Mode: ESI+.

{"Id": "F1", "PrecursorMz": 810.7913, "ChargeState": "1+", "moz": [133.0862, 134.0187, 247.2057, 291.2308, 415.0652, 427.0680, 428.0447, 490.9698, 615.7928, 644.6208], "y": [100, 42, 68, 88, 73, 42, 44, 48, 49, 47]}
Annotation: Tentative composition C51H104NO5+. tR 29.0 min.

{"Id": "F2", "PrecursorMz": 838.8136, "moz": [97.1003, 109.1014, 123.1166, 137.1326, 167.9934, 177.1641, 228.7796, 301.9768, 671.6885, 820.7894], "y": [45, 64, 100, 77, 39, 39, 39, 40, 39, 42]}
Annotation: Tentative composition C53H106NO5+. The selected precursor is its M+2 isotope peak. tR 29.0 min.

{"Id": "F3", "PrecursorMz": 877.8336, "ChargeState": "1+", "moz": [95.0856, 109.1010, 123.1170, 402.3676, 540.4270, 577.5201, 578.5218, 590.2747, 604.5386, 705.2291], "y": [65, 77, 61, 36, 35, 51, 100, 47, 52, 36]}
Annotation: Tentative composition C55H109N2O5+. A better scan would help confirm this. tR 29.0 min.

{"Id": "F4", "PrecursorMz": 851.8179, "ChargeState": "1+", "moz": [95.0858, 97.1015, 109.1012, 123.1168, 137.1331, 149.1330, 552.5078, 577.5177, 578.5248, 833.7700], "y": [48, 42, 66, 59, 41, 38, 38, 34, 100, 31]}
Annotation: Tentative composition C53H107N2O5+. A better scan would help confirm this. tR 29.0 min.
Assigned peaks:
  95.0858: C7H11+
  97.1015: C7H13+
  109.1012: C8H13+
  123.1168: C9H15+
  137.1331: C10H17+
  149.1330: C11H17+

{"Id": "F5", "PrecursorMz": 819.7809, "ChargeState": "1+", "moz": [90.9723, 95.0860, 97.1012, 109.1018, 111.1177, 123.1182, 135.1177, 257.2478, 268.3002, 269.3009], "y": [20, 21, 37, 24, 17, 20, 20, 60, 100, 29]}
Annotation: Tentative composition C53H103O5+. tR 29.0 min.
Assigned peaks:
  95.0860: C7H11+
  97.1012: C7H13+
  109.1018: C8H13+
  111.1177: C8H15+
  135.1177: C10H15+
  257.2478: C16H33O2+

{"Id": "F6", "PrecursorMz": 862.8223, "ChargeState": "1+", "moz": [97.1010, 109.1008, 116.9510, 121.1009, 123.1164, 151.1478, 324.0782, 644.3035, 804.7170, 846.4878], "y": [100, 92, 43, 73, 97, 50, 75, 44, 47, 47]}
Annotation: Tentative composition C55H108NO5+. tR 29.1 min.

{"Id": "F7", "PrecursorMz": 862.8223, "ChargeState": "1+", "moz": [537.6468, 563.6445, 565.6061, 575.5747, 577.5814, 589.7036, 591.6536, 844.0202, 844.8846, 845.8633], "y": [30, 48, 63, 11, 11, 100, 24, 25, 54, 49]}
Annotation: Tentative composition C55H108NO5+. A better scan would help confirm this. tR 29.1 min.

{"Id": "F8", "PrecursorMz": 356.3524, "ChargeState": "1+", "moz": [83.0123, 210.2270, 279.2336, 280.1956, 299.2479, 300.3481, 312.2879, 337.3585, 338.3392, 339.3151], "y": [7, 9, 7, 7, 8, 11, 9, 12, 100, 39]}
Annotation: Composition C22H46NO2+; not identified further. tR 29.1 min.

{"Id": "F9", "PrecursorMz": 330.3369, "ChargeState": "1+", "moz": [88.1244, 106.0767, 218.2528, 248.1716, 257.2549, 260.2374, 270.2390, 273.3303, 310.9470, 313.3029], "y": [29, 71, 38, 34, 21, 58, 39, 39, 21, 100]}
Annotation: Tentative composition C20H44NO2+. Much of the strong signal is not assigned to this ion. tR 29.1 min.

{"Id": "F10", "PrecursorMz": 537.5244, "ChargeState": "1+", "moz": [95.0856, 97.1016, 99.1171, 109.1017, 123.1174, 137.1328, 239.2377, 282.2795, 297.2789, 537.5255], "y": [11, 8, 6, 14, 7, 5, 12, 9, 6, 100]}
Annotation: Tentative formulas, best first: C35H69O3+ 0.75. If right, neutral C35H68O3, [M+H]+. Assuming C35H69O3+: assigned ions: 297.2789 C19H37O2+, 239.2377 C16H31O+, 137.1328 C10H17+, 123.1174 C9H15+, 109.1017 C8H13+, 99.1171 C7H15+, 97.1016 C7H13+, 95.0856 C7H11+. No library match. tR 29.1 min.

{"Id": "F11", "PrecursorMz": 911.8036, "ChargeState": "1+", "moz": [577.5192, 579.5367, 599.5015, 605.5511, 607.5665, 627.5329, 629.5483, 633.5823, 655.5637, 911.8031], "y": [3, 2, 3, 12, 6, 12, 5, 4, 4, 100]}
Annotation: Ion C57H108NaO6+, likely [M+Na]+ of C57H108O6; structure open. Class: Glycerolipids. tR 29.1 min.
Assigned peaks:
  579.5367: C37H71O4+
  599.5015: C37H68NaO4+
  627.5329: C39H72NaO4+
  629.5483: C39H74NaO4+
  655.5637: C41H76NaO4+
  911.8031: precursor

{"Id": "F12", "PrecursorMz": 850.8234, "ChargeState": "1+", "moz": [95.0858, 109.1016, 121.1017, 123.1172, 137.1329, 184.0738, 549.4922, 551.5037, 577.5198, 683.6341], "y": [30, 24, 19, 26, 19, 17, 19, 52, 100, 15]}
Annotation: Tentative composition C54H108NO5+. tR 29.2 min.
Assigned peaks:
  95.0858: C7H11+
  109.1016: C8H13+
  121.1017: C9H13+
  123.1172: C9H15+
  137.1329: C10H17+
  184.0738: C9H12O4+•
  551.5037: C35H67O4+

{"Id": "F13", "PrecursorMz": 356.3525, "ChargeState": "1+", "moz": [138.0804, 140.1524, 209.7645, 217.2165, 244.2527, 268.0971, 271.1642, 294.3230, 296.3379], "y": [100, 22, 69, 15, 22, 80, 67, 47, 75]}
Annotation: Tentative composition C22H46NO2+. tR 29.2 min.

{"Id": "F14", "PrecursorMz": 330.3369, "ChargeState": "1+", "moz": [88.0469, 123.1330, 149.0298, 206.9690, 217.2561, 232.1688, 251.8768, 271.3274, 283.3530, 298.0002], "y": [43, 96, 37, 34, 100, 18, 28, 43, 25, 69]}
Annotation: Tentative composition C20H44NO2+. Much of the strong signal is not assigned to this ion. tR 29.2 min.

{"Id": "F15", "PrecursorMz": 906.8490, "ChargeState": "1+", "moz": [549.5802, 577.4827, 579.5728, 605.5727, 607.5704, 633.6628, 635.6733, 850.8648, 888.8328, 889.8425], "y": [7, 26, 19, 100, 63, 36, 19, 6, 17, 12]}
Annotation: Composition C57H112NO6+; not identified further. tR 29.3 min.

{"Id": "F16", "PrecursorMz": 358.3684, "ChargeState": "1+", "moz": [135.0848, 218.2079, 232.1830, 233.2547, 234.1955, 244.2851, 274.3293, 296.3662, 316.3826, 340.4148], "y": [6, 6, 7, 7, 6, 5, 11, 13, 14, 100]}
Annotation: Tentative composition C22H48NO2+. tR 29.3 min.

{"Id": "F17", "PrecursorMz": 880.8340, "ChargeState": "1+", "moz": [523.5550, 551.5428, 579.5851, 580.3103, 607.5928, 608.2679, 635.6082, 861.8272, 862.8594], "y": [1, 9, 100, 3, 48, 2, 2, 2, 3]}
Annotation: Composition C55H110NO6+; not identified further. A better scan would help confirm this. tR 29.3 min.

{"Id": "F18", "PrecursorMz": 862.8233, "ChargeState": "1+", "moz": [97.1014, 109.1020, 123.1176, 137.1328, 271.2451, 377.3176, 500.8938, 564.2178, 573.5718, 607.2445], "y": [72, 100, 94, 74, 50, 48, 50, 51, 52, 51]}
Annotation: Tentative composition C55H108NO5+. tR 29.3 min.

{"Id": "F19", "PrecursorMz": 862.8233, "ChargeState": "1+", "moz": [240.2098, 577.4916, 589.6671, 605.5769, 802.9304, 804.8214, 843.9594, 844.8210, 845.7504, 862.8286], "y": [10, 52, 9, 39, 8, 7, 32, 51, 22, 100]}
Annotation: Ion C55H108NO5+, likely [M+H]+ of C55H107NO5; structure open. tR 29.3 min.

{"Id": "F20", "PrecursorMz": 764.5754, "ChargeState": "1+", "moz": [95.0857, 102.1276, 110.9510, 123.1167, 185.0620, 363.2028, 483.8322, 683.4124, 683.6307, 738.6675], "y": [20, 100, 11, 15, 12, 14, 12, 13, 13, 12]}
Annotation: Low-mass fragments fit 123.1167 C9H15+, 102.1276 C6H16N+, 95.0857 C7H11+. No confident formula. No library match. tR 29.3 min.

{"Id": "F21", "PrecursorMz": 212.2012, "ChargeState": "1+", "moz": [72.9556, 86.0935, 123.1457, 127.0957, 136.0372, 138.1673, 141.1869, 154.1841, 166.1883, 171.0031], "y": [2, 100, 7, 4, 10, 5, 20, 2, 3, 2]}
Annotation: Tentative composition C13H26NO+. Much of the strong signal is not assigned to this ion. tR 29.4 min.

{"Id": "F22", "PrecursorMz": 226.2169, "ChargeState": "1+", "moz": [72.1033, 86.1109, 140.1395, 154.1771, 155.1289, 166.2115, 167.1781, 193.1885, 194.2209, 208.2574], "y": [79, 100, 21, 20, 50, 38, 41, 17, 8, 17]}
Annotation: Tentative composition C14H28NO+. A better scan would help confirm this. Much of the strong signal is not assigned to this ion. tR 29.4 min.

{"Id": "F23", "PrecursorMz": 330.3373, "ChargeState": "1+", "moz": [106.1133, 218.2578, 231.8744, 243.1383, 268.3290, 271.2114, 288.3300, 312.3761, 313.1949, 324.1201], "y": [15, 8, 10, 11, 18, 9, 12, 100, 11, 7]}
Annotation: Tentative composition C20H44NO2+. Much of the strong signal is not assigned to this ion. tR 29.4 min.

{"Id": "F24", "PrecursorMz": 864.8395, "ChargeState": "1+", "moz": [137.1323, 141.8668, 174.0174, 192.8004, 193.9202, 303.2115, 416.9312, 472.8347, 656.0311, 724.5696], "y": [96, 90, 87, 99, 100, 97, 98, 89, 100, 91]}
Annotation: Tentative composition C55H110NO5+. A better scan would help confirm this. tR 29.4 min.

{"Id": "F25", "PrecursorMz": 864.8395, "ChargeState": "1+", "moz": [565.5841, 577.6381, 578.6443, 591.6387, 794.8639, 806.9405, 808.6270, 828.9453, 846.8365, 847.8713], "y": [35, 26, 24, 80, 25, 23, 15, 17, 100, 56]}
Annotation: Tentative composition C55H110NO5+. tR 29.4 min.

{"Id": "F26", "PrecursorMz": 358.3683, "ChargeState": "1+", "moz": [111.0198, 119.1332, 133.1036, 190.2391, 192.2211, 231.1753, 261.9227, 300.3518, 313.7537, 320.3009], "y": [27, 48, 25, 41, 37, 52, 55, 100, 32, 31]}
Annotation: Tentative composition C22H48NO2+. Much of the strong signal is not assigned to this ion. tR 29.4 min.

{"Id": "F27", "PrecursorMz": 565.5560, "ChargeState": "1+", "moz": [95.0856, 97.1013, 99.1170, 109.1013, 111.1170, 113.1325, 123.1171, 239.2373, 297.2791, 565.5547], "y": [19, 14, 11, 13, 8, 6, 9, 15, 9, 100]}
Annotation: Tentative formulas, best first: C37H73O3+ 0.88. If right, neutral C37H72O3, [M+H]+. Assuming C37H73O3+: fragment formulas: 297.2791 C19H37O2+, 239.2373 C16H31O+, 123.1171 C9H15+, 113.1325 C8H17+, 111.1170 C8H15+, 109.1013 C8H13+, 99.1170 C7H15+, 97.1013 C7H13+, 95.0856 C7H11+. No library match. tR 29.4 min.

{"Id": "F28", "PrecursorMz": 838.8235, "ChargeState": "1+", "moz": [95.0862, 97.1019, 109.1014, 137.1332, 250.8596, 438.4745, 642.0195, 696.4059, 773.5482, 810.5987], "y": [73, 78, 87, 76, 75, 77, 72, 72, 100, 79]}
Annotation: Tentative composition C53H108NO5+. A better scan would help confirm this. tR 29.5 min.

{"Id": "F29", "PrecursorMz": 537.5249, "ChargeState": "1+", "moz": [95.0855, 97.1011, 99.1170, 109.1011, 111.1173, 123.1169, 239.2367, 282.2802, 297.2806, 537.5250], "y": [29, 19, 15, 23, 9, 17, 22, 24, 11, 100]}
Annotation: Low-mass fragments fit 123.1169 C9H15+, 111.1173 C8H15+, 109.1011 C8H13+, 99.1170 C7H15+, 97.1011 C7H13+, 95.0855 C7H11+. No confident formula. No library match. tR 29.5 min.

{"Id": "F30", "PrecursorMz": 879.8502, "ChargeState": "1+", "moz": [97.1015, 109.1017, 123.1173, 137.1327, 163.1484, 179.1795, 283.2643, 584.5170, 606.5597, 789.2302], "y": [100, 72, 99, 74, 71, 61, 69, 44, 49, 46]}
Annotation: Tentative composition C55H111N2O5+. tR 29.5 min.
Assigned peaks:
  97.1015: C7H13+
  109.1017: C8H13+
  123.1173: C9H15+
  137.1327: C10H17+
  163.1484: C12H19+
  179.1795: C13H23+
  283.2643: C18H35O2+
Structure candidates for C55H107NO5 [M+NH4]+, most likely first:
  CCCCCCC=CCCCCCCCC(=O)OCCCCCCCCCCCC(=O)NC(CO)C(O)CCCCCCCCCCCCCCCCCCCCCCCC 0.16
  CCCCCC=CCCCCCCCC(=O)OCCCCCCCCCCCC(=O)NC(CO)C(O)CCCCCCCCCCCCCCCCCCCCCCCCC 0.07
  CCCCC=CCCCCCCCC(=O)OCCCCCCCCCCCC(=O)NC(CO)C(O)CCCCCCCCCCCCCCCCCCCCCCCCCC 0.05
  CCCCCCCC=CCCCCCCCC(=O)OCCCCCCCCCCCC(=O)NC(CO)C(O)CCCCCCCCCCCCCCCCCCCCCCC 0.04
  other 0.68

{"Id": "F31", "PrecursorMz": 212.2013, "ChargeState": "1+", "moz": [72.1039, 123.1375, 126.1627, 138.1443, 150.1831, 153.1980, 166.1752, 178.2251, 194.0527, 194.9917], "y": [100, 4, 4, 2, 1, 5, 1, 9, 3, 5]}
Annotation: Tentative composition C13H26NO+. Much of the strong signal is not assigned to this ion. tR 29.5 min.

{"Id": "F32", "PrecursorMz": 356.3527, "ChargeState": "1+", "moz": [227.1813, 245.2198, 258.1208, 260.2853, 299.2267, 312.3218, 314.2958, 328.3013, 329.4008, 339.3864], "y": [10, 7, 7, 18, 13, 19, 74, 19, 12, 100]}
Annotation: Tentative composition C22H46NO2+. Much of the strong signal is not assigned to this ion. tR 29.5 min.

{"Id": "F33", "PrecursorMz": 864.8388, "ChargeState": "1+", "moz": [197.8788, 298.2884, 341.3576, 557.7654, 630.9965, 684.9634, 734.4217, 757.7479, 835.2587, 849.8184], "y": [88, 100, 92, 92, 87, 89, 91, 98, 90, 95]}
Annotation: Tentative composition C55H110NO5+. tR 29.5 min.

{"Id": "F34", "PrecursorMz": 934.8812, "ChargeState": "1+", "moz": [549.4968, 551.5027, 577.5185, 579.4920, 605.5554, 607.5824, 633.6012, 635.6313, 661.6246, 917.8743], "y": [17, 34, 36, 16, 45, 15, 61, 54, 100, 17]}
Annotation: Composition C59H116NO6+; not identified further. tR 29.6 min.

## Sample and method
Species: Homo sapiens
Instrument: LTQ Orbitrap Velos
Sample metadata: treatment: viral protein NSP5 C145A mutant plasmid; material: cells; time: 48 h; strain: HEK293T
Data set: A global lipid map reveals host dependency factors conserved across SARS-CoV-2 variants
